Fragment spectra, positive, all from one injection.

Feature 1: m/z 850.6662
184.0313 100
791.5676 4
Likely the lipid PC O-42:5 (C50H92NO7P, [M+H]+). This scan alone may not settle the call. It comes off at 23.0 min.

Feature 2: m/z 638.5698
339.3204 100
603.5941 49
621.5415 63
Ion formula C39H76NO5+; adduct and structure open. This scan alone may not settle the call. Much of the strong signal is not assigned to this ion. It comes off at 23.4 min.

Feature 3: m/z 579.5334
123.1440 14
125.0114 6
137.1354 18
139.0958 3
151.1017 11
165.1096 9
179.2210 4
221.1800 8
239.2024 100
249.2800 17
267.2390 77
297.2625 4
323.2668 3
Ion formula C37H71O4+; adduct and structure open. This scan alone may not settle the call. It comes off at 24.2 min.

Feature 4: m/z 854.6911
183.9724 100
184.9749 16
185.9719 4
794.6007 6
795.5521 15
Ion formula probably C50H95NO7P+. What was isolated is the M+2 isotope of that ion. It comes off at 24.1 min.

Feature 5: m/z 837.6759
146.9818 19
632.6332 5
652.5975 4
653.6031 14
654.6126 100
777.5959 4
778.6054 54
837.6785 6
Neutral losses: C3H9N to 778.6054. Likely the lipid SM 42:1;O2 (C47H95N2O6P, [M+Na]+). It comes off at 23.6 min.

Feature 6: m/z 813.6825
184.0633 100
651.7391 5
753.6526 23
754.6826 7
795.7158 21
A weak lead: SM 42:2;O2, C47H93N2O6P, [M+H]+. It comes off at 23.8 min.

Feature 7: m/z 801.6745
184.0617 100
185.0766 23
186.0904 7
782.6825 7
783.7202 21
Ion formula probably C46H92N2O6P+. What was isolated is the M+2 isotope of that ion. It comes off at 22.7 min.

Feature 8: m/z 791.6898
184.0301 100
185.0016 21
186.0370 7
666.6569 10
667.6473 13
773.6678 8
Ion formula probably C45H94N2O6P+. What was isolated is the M+2 isotope of that ion. It comes off at 23.7 min.

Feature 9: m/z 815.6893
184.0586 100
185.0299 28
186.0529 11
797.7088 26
Ion formula probably C47H94N2O6P+. What was isolated is the M+2 isotope of that ion. It comes off at 23.2 min.

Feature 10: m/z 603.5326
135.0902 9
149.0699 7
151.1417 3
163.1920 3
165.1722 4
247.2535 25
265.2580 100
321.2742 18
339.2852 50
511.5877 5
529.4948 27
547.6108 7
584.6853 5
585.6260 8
Ion formula probably C39H71O4+. Much of the strong signal is not assigned to this ion. It comes off at 23.4 min.

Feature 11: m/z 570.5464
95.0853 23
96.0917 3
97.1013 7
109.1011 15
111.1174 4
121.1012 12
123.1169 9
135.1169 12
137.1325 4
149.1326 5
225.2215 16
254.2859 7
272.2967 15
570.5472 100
Ion formula probably C35H72NO4+. This scan alone may not settle the call. It comes off at 22.7 min.

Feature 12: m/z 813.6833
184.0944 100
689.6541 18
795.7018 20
Ion formula probably C47H94N2O6P+. This scan alone may not settle the call. It comes off at 23.0 min.

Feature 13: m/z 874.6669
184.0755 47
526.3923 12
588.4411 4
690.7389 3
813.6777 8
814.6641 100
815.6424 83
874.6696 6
Ion formula probably C52H93NO7P+. This scan alone may not settle the call. It comes off at 23.0 min.

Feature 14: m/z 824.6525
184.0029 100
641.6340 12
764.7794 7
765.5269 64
C48H91NO7P+; most likely C48H90NO7P as [M+H]+. No structure assigned. This scan alone may not settle the call. It comes off at 22.7 min.

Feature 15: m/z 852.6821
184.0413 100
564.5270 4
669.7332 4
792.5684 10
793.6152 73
Ion formula probably C50H95NO7P+. This scan alone may not settle the call. Much of the strong signal is not assigned to this ion. It comes off at 23.5 min.

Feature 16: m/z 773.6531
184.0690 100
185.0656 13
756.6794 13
Ion formula probably C44H90N2O6P+. It comes off at 22.9 min.

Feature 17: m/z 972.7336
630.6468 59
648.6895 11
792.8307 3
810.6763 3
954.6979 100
Ion formula probably C54H102NO13+. This scan alone may not settle the call. It comes off at 23.0 min.

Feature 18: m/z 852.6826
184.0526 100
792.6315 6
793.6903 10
A weak lead: PC O-42:4, C50H94NO7P, [M+H]+. This scan alone may not settle the call. It comes off at 24.2 min.

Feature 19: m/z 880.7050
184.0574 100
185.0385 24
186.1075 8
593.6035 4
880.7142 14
Ion formula probably C52H97NO7P+. What was isolated is the M+2 isotope of that ion. It comes off at 24.0 min.

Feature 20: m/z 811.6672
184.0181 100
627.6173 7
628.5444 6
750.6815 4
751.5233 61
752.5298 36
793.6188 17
Ion formula probably C47H92N2O6P+. This scan alone may not settle the call. Much of the strong signal is not assigned to this ion. It comes off at 22.7 min.

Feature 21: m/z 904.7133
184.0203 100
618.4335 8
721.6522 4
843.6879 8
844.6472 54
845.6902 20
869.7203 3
Ion formula probably C54H99NO7P+. This scan alone may not settle the call. Much of the strong signal is not assigned to this ion. It comes off at 24.1 min.

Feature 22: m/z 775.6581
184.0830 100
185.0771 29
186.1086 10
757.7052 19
Ion formula probably C44H90N2O6P+. What was isolated is the M+2 isotope of that ion. It comes off at 22.8 min.

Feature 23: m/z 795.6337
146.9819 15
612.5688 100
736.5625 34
Neutral losses: C3H9N to 736.5625. Main product ions: 736.5625 C41H80NNaO6P+, 146.9819 C2H5NaO4P+. C44H89N2NaO6P+; most likely C44H89N2O6P as [M+Na]+. No structure assigned. It comes off at 22.8 min.

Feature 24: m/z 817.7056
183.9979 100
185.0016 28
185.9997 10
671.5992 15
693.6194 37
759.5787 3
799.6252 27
Ion formula probably C47H96N2O6P+. What was isolated is the M+2 isotope of that ion. It comes off at 24.2 min.

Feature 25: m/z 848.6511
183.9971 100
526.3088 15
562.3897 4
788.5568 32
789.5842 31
Ion formula probably C50H91NO7P+. This scan alone may not settle the call. Much of the strong signal is not assigned to this ion. It comes off at 22.8 min.

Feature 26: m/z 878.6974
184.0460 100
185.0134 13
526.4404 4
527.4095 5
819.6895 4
Ion formula probably C52H97NO7P+. This scan alone may not settle the call. It comes off at 23.8 min.

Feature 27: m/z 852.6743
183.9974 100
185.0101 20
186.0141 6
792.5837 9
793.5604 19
Ion formula probably C50H93NO7P+. What was isolated is the M+2 isotope of that ion. It comes off at 23.0 min.

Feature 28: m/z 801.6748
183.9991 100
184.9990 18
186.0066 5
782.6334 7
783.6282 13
Ion formula probably C46H92N2O6P+. What was isolated is the M+2 isotope of that ion. It comes off at 23.1 min.

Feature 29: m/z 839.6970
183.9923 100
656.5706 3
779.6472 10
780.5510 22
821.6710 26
Likely the lipid SM 44:3;O2 (C49H95N2O6P, [M+H]+). This scan alone may not settle the call. It comes off at 23.4 min.

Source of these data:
Organism or sample type: Homo sapiens
Acquired on: LTQ Velos ETD
Study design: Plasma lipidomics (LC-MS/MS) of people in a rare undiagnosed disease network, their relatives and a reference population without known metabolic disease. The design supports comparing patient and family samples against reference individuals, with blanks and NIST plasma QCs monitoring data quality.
Material: blood plasma
Clinical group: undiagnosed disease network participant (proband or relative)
Method: LC-MS/MS lipidomics positive mode
Title: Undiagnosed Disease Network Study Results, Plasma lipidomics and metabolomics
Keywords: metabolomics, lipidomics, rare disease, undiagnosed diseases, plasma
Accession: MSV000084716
